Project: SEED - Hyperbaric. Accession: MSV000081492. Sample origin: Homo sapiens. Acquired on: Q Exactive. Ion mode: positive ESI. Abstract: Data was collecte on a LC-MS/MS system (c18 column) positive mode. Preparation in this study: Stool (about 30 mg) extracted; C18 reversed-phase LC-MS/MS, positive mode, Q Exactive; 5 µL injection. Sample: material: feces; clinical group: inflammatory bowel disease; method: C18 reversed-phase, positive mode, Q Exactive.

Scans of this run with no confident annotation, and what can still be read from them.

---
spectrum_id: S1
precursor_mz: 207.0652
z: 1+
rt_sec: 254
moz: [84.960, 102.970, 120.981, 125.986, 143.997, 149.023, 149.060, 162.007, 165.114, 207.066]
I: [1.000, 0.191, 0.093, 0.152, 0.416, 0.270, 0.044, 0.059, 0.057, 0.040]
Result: Likely calcium adduct ion: CaC5H15N2O4+.

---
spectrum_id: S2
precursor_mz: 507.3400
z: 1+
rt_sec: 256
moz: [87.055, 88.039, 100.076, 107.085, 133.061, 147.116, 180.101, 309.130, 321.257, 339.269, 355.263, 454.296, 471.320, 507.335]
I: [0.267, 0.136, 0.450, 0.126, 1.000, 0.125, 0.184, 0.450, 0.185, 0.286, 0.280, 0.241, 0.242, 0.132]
label: ["C3H7N2O+", "C3H6NO2+", "C5H10NO+", "C8H11+", "C4H9N2O3+", "C11H15+", "C10H14NO2+", null, null, "C24H35O+", "C24H35O2+", "C28H40NO4+", "C28H43N2O4+", null]
Result: [M+H]+ of C28H46N2O6; probably Asn-UDCA, CC(CCC(=O)NC(CC(N)=O)C(=O)O)C1CCC2C3C(O)CC4CC(O)CCC4(C)C3CCC12C or a near isomer. Likely class: Steroids and steroid derivatives.

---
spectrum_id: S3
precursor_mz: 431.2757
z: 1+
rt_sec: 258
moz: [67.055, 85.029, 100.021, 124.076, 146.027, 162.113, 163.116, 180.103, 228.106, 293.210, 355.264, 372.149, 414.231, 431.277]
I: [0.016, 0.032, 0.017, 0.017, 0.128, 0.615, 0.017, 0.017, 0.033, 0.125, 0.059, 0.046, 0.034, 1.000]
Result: The ion is C24H40NaO5+. This ion alone may not settle the call.

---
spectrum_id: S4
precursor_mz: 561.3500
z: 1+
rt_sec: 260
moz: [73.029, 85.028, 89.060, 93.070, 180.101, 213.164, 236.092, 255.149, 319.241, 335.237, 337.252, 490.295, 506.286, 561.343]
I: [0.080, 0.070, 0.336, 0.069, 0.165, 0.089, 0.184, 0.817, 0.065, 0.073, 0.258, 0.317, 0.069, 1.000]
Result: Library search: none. No formula scored well. Low-mass fragments fit 93.070 C7H9+, 89.060 C4H9O2+, 85.028 C4H5O2+, 73.029 C3H5O2+. Commonly read as 89.060 (polyethylene glycol unit), though other structures fit.

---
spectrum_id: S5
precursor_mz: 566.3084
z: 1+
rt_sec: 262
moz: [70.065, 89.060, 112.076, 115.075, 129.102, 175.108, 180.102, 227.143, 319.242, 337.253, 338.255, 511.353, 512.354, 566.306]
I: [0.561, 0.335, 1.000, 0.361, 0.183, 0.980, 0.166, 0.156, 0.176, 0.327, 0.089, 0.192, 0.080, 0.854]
label: ["C4H8N+", null, "C6H10NO+", "C6H11O2+", null, null, "C10H14NO2+", "C16H19O+", "C24H31+", "C24H33O+", null, null, null, "precursor"]
Result: Likely formula C31H45NO7 ([M+Na]+, ion C31H45NNaO7+). Likely class: Steroids and steroid derivatives. This ion alone may not settle the call.

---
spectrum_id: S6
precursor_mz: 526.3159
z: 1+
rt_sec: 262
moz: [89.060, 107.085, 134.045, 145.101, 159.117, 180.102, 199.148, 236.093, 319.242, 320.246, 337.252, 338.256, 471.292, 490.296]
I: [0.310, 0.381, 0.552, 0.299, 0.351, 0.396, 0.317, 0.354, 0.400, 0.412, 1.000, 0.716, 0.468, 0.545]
label: [null, "C8H11+", "C4H8NO4+", "C11H13+", "C12H15+", "C10H14NO2+", "C15H19+", "C12H14NO4+", "C24H31+", null, "C24H33O+", null, null, "C31H40NO4+"]
Result: Ion formula probably C31H44NO6+. This ion alone may not settle the call.

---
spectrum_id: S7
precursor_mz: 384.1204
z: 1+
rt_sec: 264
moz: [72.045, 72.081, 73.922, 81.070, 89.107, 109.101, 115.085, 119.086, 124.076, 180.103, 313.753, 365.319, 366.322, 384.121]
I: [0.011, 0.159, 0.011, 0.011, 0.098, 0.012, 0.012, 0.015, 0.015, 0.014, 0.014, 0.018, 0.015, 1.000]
label: ["C3H6NO+", "C4H10N+", null, "C6H9+", null, "C8H13+", null, "C9H11+", "C7H10NO+", null, null, null, null, "precursor"]
Result: Likely CC(=O)Oc1ccc(C(c2ccc(OC(C)=O)cc2)c2ccccn2)cc1 (C22H19NO4, [M+Na]+). Likely class: Benzene and substituted derivatives. This ion alone may not settle the call.

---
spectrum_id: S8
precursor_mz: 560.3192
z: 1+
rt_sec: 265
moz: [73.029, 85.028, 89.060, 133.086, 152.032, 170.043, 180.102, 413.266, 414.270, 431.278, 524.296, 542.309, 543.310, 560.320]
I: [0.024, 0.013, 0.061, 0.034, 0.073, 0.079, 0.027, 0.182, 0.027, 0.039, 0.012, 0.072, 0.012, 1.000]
label: ["C3H5O2+", "C4H5O2+", null, null, "C5H7NNaO3+", "C5H9NNaO4+", "C10H14NO2+", "C24H38NaO4+", null, "C24H40NaO5+", null, "C29H45NNaO7+", null, "precursor"]
Result: [M+Na]+ of C29H47NO8; probably Glu-CA, CC(CCC(=O)NC(CCC(=O)O)C(=O)O)C1CCC2C3C(O)CC4CC(O)CCC4(C)C3CC(O)C12C or a near isomer. Likely class: Steroids and steroid derivatives.
Structure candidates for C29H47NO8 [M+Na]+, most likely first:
- Glu-CA, CC(CCC(=O)NC(CCC(=O)O)C(=O)O)C1CCC2C3C(O)CC4CC(O)CCC4(C)C3CC(O)C12C (0.14)
- Glu-aMCA, CC(CCC(=O)NC(CCC(=O)O)C(=O)O)C1CCC2C3C(O)C(O)C4CC(O)CCC4(C)C3CCC12C (in silico) (0.04)
- something else (0.82)

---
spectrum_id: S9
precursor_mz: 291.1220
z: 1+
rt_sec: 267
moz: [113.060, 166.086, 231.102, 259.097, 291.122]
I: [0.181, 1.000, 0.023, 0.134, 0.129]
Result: Ion formula probably C16H19O5+. This ion alone may not settle the call. Some main peaks are unassigned, so the spectrum may be mixed.

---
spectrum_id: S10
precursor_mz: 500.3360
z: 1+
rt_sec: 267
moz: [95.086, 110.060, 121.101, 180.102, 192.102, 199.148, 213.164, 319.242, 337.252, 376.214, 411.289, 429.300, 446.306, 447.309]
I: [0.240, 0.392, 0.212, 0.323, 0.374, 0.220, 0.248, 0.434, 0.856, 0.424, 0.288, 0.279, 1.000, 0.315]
label: ["C7H11+", "C6H8NO+", "C9H13+", "C10H14NO2+", "C11H14NO2+", "C15H19+", "C16H21+", "C24H31+", "C24H33O+", null, "C27H39O3+", "C27H41O4+", "C30H40NO2+", null]
Result: [M+H]+ of C30H45NO5; a weak lead is CC(CCC(=O)Nc1ccc(O)cc1)C1CCC2C3C(O)CC4CC(O)CCC4(C)C3CC(O)C12C or something close to it. Likely class: Steroids and steroid derivatives.
Structure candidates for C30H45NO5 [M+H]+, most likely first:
- CC(CCC(=O)Nc1ccc(O)cc1)C1CCC2C3C(O)CC4CC(O)CCC4(C)C3CC(O)C12C (0.18)
- CC(CCC(=O)Nc1ccccc1O)C1CCC2C3C(O)CC4CC(O)CCC4(C)C3CC(O)C12C (in silico) (0.03)
- something else (0.79)

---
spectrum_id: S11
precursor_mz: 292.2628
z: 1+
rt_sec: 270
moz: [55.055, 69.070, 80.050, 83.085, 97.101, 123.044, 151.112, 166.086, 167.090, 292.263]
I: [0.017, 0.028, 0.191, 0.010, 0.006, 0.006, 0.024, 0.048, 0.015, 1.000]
label: ["C4H7+", "C5H9+", "C5H6N+", "C6H11+", null, null, "C10H15O+", null, null, "precursor"]
Result: Likely formula C19H34NO ([M]+, ion C19H34NO+).
Structure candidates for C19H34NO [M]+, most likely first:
- 1-pyridin-1-ium-1-yltetradecan-2-ol, CCCCCCCCCCCCC(O)C[n+]1ccccc1 (0.14)
- OCCCCCCCCCCCCCC[n+]1ccccc1 (in silico) (0.03)
- CCCCCCCCCCCC(O)CC[n+]1ccccc1 (in silico) (0.03)
- something else (0.80)

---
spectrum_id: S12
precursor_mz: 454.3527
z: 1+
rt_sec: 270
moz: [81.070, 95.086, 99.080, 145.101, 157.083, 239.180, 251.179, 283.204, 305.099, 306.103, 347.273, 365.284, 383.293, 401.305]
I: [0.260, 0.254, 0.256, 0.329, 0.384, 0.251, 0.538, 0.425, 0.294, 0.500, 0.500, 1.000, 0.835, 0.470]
label: ["C6H9+", "C7H11+", "C6H11O+", "C11H13+", null, "C18H23+", null, null, null, null, null, "C26H37O+", "C26H39O2+", "C26H41O3+"]
Result: Likely formula C26H44O5 ([M+NH4]+, ion C26H48NO5+).

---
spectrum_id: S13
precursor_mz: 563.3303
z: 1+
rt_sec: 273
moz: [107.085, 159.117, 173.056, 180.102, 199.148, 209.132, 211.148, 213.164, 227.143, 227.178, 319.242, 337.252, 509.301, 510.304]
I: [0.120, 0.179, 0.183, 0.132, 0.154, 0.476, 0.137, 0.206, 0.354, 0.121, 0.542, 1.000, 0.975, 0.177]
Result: Ion formula probably C28H48N2NaO8+. This scan alone may not settle the call.

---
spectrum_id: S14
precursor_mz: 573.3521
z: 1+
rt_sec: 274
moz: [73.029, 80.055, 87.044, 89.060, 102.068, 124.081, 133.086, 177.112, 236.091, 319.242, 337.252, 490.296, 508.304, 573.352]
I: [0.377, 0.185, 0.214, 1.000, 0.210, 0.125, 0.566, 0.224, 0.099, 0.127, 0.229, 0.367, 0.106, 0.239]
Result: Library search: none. Ranked ion formulas (unconfirmed): C32H49N2O7+, score 0.16. Low-mass fragments fit 133.086 C6H13O3+, 89.060 C4H9O2+, 87.044 C4H7O2+, 73.029 C3H5O2+. Commonly read as 133.086 (polyethylene glycol unit), 89.060 (polyethylene glycol unit), though other structures fit.

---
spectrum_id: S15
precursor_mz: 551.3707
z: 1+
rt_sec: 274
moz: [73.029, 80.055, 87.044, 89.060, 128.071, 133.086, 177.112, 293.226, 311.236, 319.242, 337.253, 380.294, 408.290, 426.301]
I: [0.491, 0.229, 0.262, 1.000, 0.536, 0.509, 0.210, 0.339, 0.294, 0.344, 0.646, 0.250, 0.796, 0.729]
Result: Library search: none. No formula scored well. Low-mass fragments fit 133.086 C6H13O3+, 128.071 C6H10NO2+, 89.060 C4H9O2+, 87.044 C4H7O2+, 73.029 C3H5O2+. Commonly read as 133.086 (polyethylene glycol unit), 89.060 (polyethylene glycol unit), though other structures fit.

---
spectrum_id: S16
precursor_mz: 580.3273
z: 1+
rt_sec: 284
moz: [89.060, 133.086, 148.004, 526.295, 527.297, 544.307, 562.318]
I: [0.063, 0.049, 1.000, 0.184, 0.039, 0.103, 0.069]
label: [null, null, null, null, null, null, "C29H49NNaO6S+"]
Result: [M+Na]+ of C29H51NO7S; a weak lead is CC(CCCC(C)C1CCC2C3C(O)CC4CC(O)CCC4(C)C3CC(O)C12C)C(=O)NCCS(=O)(=O)O or something close to it. Likely class: Steroids and steroid derivatives.

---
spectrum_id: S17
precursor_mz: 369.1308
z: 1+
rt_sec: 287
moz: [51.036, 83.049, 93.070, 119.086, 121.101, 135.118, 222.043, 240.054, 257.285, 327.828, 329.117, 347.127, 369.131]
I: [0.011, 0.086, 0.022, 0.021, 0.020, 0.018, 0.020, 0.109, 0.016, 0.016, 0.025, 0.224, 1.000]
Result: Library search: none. No formula scored well. Low-mass fragments fit 121.101 C9H13+, 119.086 C9H11+, 93.070 C7H9+, 83.049 C5H7O+.

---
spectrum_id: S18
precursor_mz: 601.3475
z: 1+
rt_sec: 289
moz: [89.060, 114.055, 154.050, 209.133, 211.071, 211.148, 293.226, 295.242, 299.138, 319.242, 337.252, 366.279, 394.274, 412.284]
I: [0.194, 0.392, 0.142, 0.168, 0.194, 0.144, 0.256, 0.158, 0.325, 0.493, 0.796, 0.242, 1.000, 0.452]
label: [null, "C5H8NO2+", "C7H8NO3+", "C16H17+", "C9H11N2O4+", "C16H19+", "C22H29+", "C22H31+", "C17H19N2O3+", "C24H31+", "C24H33O+", "C25H36NO+", "C26H36NO2+", "C26H38NO3+"]
Result: Ion formula probably C33H49N2O8+.

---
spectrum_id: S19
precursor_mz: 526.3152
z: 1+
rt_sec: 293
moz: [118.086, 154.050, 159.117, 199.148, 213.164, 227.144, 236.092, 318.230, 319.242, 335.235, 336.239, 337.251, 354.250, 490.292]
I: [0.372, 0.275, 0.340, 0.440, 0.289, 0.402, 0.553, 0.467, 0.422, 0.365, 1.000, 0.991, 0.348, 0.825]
label: ["C5H12NO2+", "C7H8NO3+", "C12H15+", "C15H19+", "C16H21+", "C16H19O+", "C12H14NO4+", null, "C24H31+", null, "C16H34NO6+", null, null, null]
Result: Ion formula probably C31H44NO6+.

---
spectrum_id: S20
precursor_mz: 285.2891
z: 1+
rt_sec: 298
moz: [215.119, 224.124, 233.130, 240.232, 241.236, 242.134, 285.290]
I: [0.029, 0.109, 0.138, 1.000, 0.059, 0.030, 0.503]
label: [null, null, null, "C15H30NO+", null, null, "precursor"]
Result: [M+H]+ of C17H36N2O; probably N-[3-(Dimethylamino)propyl]dodecanamide, CCCCCCCCCCCC(=O)NCCCN(C)C or a near isomer. Likely class: Fatty Acyls.
Structure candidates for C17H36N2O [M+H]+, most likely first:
- N-[3-(Dimethylamino)propyl]dodecanamide, CCCCCCCCCCCC(=O)NCCCN(C)C (0.87)
- something else (0.13)

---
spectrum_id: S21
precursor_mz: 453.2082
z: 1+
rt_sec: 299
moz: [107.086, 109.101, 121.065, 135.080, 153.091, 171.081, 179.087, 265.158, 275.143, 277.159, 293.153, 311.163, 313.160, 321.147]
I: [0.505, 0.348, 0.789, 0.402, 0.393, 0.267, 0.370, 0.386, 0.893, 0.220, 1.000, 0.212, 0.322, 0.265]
label: ["C8H11+", "C8H13+", "C8H9O+", "C9H11O+", "C9H13O2+", null, "C11H12FO+", "C19H21O+", null, null, null, null, null, "C21H21O3+"]
Result: The ion is C24H31F2O6+. Likely class: Steroids and steroid derivatives.

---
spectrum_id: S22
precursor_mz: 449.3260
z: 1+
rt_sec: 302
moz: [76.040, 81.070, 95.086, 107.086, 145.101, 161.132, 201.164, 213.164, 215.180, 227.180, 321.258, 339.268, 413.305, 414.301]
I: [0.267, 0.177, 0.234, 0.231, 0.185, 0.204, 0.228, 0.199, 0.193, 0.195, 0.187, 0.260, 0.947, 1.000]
label: [null, "C6H9+", "C7H11+", "C8H11+", "C11H13+", "C12H17+", "C15H21+", "C16H21+", "C16H23+", "C17H23+", "C24H33+", "C24H35O+", "C27H41O3+", null]
Result: The ion is C27H45O5+. Likely class: Steroids and steroid derivatives.

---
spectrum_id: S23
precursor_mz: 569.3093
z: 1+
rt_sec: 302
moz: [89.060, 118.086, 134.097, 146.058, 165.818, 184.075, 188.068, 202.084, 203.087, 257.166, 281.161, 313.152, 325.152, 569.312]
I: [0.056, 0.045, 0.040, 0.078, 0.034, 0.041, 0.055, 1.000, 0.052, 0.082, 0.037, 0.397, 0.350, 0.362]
label: [null, "C5H12NO2+", "C9H12N+", "C7H9NNaO+", null, "C12H10NO+", "C9H11NNaO2+", "C10H13NNaO2+", null, "C16H21N2O+", null, "C16H22N2NaO3+", "C17H22N2NaO3+", "precursor"]
Result: Ion formula probably C32H42N4NaO4+.

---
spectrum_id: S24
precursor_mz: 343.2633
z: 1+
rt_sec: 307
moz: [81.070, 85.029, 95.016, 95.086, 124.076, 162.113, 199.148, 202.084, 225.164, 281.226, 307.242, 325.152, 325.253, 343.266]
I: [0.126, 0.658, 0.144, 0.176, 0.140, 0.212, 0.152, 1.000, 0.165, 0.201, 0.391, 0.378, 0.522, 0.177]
label: ["C6H9+", "C4H5O2+", null, "C7H11+", null, null, "C15H19+", null, "C17H21+", "C21H29+", "C23H31+", null, "C23H33O+", "precursor"]
Result: Ion formula probably C23H35O2+.
Structure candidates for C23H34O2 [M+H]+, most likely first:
- CC(CC=O)C1CCC2C3=CC=C4CC(O)CCC4(C)C3CCC21C (0.13)
- CC12CCC(O)CC1=CCC1C2CCC2(C)C1CC1CCCC(=O)C12 (0.08)
- something else (0.79)

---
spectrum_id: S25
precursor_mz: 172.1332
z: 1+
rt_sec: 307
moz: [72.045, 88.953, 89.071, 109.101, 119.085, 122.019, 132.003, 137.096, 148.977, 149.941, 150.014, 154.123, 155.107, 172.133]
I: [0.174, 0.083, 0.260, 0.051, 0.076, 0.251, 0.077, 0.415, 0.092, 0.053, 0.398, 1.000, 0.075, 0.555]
label: ["C3H6NO+", null, null, "C8H13+", "C9H11+", null, null, "C9H13O+", null, null, null, "C9H16NO+", "C9H15O2+", "precursor"]
Result: [M+H]+ of C9H17NO2; probably gabapentin, NCC1(CC(=O)O)CCCCC1 or a near isomer. Likely class: Carboxylic acids and derivatives.
Structure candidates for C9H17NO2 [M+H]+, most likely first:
- gabapentin, NCC1(CC(=O)O)CCCCC1 (0.46)
- something else (0.54)

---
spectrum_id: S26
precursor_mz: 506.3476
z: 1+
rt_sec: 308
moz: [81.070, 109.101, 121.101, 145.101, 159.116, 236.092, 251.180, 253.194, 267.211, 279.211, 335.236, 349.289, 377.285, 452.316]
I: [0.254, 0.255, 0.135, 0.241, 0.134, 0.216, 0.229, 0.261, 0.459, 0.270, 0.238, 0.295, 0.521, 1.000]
label: ["C6H9+", "C8H13+", "C9H13+", "C11H13+", "C12H15+", "C12H14NO4+", "C19H23+", "C19H25+", "C20H27+", null, null, "C26H37+", "C27H37O+", "C29H42NO3+"]
Result: Likely formula C29H47NO6 ([M+H]+, ion C29H48NO6+). Likely class: Steroids and steroid derivatives.

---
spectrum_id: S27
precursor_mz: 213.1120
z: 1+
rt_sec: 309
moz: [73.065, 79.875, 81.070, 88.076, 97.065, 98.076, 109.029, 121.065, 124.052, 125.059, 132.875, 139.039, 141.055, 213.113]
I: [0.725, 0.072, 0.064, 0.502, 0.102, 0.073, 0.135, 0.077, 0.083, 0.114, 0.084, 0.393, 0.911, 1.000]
label: ["C4H9O+", null, "C6H9+", null, "C6H9O+", null, "C6H5O2+", "C8H9O+", null, "C7H9O2+", null, "C7H7O3+", "C7H9O3+", "precursor"]
Result: Likely formula C11H16O4 ([M+H]+, ion C11H17O4+).

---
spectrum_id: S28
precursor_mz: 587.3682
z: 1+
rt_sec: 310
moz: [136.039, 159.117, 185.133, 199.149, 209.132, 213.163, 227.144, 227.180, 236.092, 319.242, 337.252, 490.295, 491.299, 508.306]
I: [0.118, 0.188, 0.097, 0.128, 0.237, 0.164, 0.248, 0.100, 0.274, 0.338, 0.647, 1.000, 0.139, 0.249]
label: ["C7H6NO2+", "C12H15+", "C14H17+", "C15H19+", "C16H17+", "C16H21+", "C16H19O+", "C17H23+", "C12H14NO4+", "C24H31+", "C24H33O+", "C31H40NO4+", null, "C31H42NO5+"]
Result: Likely formula C33H50N2O7 ([M+H]+, ion C33H51N2O7+).

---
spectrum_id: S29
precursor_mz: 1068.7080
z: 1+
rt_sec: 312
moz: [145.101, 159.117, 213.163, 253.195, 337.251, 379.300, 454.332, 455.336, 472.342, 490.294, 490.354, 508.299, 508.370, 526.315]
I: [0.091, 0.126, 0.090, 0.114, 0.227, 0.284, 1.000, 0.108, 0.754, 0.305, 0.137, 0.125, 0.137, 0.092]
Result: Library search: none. No formula scored well. Low-mass fragments fit 159.117 C12H15+, 145.101 C11H13+.
